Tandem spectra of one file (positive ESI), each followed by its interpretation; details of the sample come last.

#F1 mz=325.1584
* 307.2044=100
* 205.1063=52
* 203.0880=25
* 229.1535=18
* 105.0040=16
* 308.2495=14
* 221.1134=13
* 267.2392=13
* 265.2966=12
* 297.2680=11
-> Ion formula C24H21O+; adduct and structure open. This scan alone may not settle the call. Some main peaks are unassigned, so the spectrum may be mixed. RT = 752 s

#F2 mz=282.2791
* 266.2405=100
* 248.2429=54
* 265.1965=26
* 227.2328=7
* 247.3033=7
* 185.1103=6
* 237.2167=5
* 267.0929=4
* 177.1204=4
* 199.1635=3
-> Tentative composition C18H36NO+. Some main peaks are unassigned, so the spectrum may be mixed. RT = 756 s

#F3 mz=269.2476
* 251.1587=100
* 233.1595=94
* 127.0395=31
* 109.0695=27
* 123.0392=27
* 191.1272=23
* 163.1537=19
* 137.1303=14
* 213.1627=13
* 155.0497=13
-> Ion formula C17H33O2+; adduct and structure open. This scan alone may not settle the call. Some main peaks are unassigned, so the spectrum may be mixed. RT = 757 s

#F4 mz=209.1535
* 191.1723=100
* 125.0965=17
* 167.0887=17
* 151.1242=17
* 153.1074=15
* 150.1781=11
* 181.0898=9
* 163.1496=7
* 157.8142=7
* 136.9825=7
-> Tentative composition C13H21O2+. Some main peaks are unassigned, so the spectrum may be mixed. RT = 762 s

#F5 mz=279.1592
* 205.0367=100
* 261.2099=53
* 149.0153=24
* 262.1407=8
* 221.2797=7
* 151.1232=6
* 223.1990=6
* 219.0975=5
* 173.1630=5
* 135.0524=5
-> Ion formula C16H23O4+; adduct and structure open. This scan alone may not settle the call. Some main peaks are unassigned, so the spectrum may be mixed. RT = 765 s

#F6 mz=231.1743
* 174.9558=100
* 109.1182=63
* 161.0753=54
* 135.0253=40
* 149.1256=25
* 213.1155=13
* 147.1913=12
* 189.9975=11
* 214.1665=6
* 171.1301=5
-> Ion formula C16H23O+; adduct and structure open. This scan alone may not settle the call. Some main peaks are unassigned, so the spectrum may be mixed. RT = 766 s

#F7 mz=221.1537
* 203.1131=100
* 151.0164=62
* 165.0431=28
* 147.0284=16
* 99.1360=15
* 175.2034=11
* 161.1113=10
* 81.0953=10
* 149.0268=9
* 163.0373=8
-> Ion formula C14H21O2+; adduct and structure open. This scan alone may not settle the call. Some main peaks are unassigned, so the spectrum may be mixed. RT = 774 s

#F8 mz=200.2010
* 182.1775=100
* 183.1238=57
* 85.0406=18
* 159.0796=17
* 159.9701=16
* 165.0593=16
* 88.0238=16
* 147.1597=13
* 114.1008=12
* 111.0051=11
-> Tentative composition C12H26NO+. Some main peaks are unassigned, so the spectrum may be mixed. RT = 776 s

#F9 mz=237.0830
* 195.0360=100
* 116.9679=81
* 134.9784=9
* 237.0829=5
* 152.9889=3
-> Reads as calcium adduct ion (CaC8H21O3S+). (p = 0.93). RT = 784 s

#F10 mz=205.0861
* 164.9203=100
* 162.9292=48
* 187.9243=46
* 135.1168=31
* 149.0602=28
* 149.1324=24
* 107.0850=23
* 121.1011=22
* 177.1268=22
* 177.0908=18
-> Tentative composition C12H13O3+. This spectrum alone may not be enough to confirm it. RT = 787 s

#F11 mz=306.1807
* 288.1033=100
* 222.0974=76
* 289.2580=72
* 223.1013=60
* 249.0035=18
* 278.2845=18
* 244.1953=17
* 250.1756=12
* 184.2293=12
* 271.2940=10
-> Tentative composition C16H24N3O3+. This scan alone may not settle the call. RT = 789 s

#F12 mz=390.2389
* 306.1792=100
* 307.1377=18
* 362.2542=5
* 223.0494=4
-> Ion formula C21H32N3O4+; adduct and structure open. This scan alone may not settle the call. RT = 791 s

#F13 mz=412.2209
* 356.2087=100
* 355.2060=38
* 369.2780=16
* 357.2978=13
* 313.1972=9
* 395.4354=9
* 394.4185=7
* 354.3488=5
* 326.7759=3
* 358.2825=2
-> Tentative composition C21H31N3NaO4+. This ion alone may not settle the call. (p = 0.66). RT = 797 s.
Annotated peaks: 356.2087 C21H28N2O3+•

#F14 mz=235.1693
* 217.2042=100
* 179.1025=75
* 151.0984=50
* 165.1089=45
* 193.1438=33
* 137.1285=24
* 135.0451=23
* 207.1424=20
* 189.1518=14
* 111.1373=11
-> Ion formula C15H23O2+; adduct and structure open. This scan alone may not settle the call. Some main peaks are unassigned, so the spectrum may be mixed. RT = 802 s

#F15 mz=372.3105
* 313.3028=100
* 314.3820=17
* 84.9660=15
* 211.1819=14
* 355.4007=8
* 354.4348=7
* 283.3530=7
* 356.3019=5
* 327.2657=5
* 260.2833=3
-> Tentative composition C21H42NO4+. Some main peaks are unassigned, so the spectrum may be mixed. RT = 806 s

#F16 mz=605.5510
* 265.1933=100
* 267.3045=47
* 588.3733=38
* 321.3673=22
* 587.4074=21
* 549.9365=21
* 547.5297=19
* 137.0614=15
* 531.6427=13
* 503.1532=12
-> Ion formula C39H73O4+; adduct and structure open. This scan alone may not settle the call. RT = 812 s

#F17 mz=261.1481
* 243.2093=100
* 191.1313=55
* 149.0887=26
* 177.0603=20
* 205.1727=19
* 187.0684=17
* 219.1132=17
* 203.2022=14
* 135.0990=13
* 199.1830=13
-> Ion formula C16H21O3+; adduct and structure open. This scan alone may not settle the call. Some main peaks are unassigned, so the spectrum may be mixed. RT = 815 s

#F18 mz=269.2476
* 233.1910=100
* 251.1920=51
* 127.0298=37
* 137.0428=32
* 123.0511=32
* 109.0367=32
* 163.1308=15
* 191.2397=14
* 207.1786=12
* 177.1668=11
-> Ion formula C17H33O2+; adduct and structure open. This scan alone may not settle the call. Some main peaks are unassigned, so the spectrum may be mixed. RT = 819 s

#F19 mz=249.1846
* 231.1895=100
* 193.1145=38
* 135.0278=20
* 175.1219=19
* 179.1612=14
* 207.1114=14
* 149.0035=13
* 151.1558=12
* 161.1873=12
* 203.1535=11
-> Ion formula C16H25O2+; adduct and structure open. This scan alone may not settle the call. Some main peaks are unassigned, so the spectrum may be mixed. RT = 820 s

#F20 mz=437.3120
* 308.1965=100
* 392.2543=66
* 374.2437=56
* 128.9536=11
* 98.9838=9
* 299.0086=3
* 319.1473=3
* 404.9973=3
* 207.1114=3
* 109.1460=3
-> Tentative composition C23H41N4O4+. (p = 0.54). RT = 823 s.
Annotated peaks: 308.1965 C16H26N3O3+; 374.2437 C21H32N3O3+ loss of C2H9NO; 392.2543 C21H34N3O4+ loss of C2H7N

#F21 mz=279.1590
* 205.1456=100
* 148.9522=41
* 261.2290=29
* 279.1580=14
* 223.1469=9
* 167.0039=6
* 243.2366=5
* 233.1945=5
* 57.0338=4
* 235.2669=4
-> Ion formula C16H23O4+; adduct and structure open. This scan alone may not settle the call. Some main peaks are unassigned, so the spectrum may be mixed. RT = 828 s

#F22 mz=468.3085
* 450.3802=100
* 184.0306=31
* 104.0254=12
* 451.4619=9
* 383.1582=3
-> Ion formula C22H47NO7P+; adduct and structure open. This scan alone may not settle the call. Some main peaks are unassigned, so the spectrum may be mixed. RT = 830 s

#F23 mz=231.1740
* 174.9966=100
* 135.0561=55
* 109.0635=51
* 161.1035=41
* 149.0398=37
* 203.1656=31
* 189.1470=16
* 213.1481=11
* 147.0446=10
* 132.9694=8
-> Ion formula C16H23O+; adduct and structure open. This scan alone may not settle the call. Some main peaks are unassigned, so the spectrum may be mixed. RT = 832 s

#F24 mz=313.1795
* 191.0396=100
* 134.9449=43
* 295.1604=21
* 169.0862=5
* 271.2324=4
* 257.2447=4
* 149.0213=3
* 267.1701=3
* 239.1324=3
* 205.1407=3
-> Ion formula C20H25O3+; adduct and structure open. This scan alone may not settle the call. Some main peaks are unassigned, so the spectrum may be mixed. RT = 833 s

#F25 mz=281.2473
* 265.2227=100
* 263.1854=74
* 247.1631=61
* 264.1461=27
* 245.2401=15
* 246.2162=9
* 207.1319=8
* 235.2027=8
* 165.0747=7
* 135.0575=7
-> Ion formula C18H33O2+; adduct and structure open. This scan alone may not settle the call. Some main peaks are unassigned, so the spectrum may be mixed. RT = 834 s

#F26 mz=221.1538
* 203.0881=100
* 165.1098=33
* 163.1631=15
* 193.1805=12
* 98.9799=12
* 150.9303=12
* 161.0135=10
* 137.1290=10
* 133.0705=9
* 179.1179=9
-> Ion formula C14H21O2+; adduct and structure open. This scan alone may not settle the call. Some main peaks are unassigned, so the spectrum may be mixed. RT = 839 s

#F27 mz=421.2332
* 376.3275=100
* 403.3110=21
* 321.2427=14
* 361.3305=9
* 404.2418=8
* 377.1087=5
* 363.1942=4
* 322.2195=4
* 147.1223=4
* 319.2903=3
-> Ion formula C18H39NaO7P+; adduct and structure open. This scan alone may not settle the call. RT = 842 s

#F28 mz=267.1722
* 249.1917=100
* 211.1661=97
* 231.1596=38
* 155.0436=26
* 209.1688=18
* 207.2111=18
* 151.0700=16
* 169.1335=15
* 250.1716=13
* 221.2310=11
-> Tentative composition C12H28O4P+. This scan alone may not settle the call. Some main peaks are unassigned, so the spectrum may be mixed. RT = 843 s

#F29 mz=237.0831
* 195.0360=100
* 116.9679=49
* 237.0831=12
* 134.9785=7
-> Reads as calcium adduct ion (CaC8H21O3S+). (p = 0.93). RT = 847 s

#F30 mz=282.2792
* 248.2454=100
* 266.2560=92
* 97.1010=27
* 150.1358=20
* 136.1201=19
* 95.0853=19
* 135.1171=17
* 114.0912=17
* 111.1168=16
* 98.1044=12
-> Ion formula C18H36NO+; adduct and structure open. Some main peaks are unassigned, so the spectrum may be mixed. RT = 849 s

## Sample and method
Sample origin: Homo sapiens
Mass spectrometer: LTQ Orbitrap Velos
Preparation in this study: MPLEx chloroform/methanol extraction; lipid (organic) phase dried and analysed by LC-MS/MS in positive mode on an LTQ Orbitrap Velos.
Run details: treatment: MERS-CoV expressing RFP infection; material: Calu-3 2B4 cells; method: lipidomics, positive mode; time: 0 hours
Title: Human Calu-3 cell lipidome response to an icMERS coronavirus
